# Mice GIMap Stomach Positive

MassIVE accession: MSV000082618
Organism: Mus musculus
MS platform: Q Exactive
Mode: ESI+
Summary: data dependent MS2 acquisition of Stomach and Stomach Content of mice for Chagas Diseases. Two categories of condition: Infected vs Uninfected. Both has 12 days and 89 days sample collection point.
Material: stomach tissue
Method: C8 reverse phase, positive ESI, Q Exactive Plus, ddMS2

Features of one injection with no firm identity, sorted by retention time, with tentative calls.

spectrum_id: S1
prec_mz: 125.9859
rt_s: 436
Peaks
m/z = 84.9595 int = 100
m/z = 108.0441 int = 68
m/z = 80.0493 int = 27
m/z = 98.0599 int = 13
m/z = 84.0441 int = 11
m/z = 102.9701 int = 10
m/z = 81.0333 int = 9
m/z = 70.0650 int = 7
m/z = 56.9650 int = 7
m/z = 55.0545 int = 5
Probably not a sample metabolite as such: calcium adduct ion, CaC3H4NO2+.

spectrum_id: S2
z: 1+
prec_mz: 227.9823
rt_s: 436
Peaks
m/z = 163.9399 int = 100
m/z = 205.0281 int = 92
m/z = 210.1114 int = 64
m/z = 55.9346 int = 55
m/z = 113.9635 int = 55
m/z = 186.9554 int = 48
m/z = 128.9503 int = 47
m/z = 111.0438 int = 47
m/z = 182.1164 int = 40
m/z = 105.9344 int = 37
Probably not a sample metabolite as such: iron adduct ion, FeC6H8N2O4+.

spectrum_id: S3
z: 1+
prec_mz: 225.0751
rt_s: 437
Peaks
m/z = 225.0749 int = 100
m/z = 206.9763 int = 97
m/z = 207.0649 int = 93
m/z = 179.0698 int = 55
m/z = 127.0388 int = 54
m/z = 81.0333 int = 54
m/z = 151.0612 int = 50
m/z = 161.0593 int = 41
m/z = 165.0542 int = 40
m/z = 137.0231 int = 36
Main product ions: 207.0649 C11H11O4+, 179.0698 C10H11O3+, 165.0542 C9H9O3+, 161.0593 C10H9O2+, 127.0388 C6H7O3+, 81.0333 C5H5O+. Ion formula C11H13O5+; adduct and structure open.

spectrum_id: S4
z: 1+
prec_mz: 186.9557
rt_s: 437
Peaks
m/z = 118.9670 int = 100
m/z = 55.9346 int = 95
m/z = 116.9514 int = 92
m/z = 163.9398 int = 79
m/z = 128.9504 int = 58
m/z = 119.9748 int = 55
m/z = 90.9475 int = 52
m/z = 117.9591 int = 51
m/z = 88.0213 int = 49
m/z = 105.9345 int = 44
Reads as inorganic or metal-containing ion.

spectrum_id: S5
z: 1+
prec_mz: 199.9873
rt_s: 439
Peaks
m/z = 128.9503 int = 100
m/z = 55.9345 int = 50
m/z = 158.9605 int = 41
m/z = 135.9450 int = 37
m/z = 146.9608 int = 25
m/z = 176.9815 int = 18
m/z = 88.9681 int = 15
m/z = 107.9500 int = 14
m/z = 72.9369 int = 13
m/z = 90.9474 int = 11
Reads as inorganic or metal-containing ion.

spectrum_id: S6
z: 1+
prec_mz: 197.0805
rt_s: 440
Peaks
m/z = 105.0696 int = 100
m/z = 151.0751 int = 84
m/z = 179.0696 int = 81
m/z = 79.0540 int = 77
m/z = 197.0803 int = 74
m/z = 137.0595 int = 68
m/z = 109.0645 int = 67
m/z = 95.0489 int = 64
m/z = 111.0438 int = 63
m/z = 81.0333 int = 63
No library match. Formula: undetermined. Losses from the precursor: H2O to 179.0696, CH2O2 to 151.0751, C2H4O2 to 137.0595. Low-mass fragments fit 151.0751 C9H11O2+, 137.0595 C8H9O2+, 109.0645 C7H9O+, 105.0696 C8H9+, 79.0540 C6H7+.

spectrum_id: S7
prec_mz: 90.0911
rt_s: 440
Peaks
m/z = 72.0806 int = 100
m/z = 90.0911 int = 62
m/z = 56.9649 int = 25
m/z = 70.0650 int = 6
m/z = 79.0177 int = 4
[M+H]+ of C4H11NO; a weak lead is Dimethylethanolamine, CN(C)CCO or something close to it. Likely class: Organonitrogen compounds.
Candidates for C4H11NO [M+H]+, with the chance of each: Dimethylethanolamine, CN(C)CCO: 49%; something else: 51%

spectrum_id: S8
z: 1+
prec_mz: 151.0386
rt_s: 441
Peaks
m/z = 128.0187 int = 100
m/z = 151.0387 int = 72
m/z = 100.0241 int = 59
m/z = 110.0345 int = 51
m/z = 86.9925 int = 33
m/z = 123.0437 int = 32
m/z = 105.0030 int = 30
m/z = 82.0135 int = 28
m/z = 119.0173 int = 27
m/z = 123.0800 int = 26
Ion formula C8H7O3+; adduct and structure open. May be an in-source fragment.

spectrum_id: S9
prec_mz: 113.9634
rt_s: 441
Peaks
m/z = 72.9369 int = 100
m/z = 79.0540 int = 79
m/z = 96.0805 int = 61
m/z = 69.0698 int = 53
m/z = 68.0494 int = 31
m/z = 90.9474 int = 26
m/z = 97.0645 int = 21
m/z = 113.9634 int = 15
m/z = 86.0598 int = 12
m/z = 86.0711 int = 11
Probably not a sample metabolite as such: iron adduct ion, FeC2H4NO+.

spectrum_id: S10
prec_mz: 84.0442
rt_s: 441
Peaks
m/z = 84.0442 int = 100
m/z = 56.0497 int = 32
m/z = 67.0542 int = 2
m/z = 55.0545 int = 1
Ion C4H6NO+, likely [M+H]+ of C4H5NO; structure open.

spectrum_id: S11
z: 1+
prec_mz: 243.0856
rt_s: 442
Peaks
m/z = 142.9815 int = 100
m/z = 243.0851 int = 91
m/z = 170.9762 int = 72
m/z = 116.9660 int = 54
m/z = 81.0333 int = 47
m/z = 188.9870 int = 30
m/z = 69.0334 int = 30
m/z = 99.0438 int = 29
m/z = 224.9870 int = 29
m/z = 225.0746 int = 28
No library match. Formula: undetermined. Losses from the precursor: H2O to 225.0746, C6H10O5 to 81.0333. Low-mass fragments fit 99.0438 C5H7O2+, 81.0333 C5H5O+, 69.0334 C4H5O+.

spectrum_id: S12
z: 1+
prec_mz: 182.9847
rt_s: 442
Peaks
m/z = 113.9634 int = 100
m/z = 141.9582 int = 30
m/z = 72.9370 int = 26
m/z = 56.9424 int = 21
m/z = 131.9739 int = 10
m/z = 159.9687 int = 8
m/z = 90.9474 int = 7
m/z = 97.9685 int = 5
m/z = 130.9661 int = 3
Reads as inorganic or metal-containing ion.

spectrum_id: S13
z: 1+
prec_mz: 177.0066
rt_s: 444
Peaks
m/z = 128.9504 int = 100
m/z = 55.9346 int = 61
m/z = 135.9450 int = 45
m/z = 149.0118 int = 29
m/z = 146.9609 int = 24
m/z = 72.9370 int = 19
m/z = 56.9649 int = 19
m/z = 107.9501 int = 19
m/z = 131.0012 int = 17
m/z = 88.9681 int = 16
Reads as inorganic or metal-containing ion.

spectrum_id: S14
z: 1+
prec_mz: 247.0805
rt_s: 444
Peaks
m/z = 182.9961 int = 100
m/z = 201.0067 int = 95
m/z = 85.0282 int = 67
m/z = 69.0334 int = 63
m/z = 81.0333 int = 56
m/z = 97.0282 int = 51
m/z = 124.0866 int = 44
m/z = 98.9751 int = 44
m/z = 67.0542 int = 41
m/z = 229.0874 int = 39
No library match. Formula: undetermined. Losses from the precursor: C6H10O5 to 85.0282. Low-mass fragments fit 124.0866 C6H10N3+, 97.0282 C5H5O2+, 85.0282 C4H5O2+, 81.0333 C5H5O+, 69.0334 C4H5O+.

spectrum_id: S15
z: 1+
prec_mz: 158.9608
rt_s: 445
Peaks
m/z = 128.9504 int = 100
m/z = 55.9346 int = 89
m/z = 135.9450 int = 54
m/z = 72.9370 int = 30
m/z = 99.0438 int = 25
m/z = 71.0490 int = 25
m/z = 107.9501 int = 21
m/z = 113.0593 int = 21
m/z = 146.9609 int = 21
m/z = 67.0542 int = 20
Reads as inorganic or metal-containing ion.
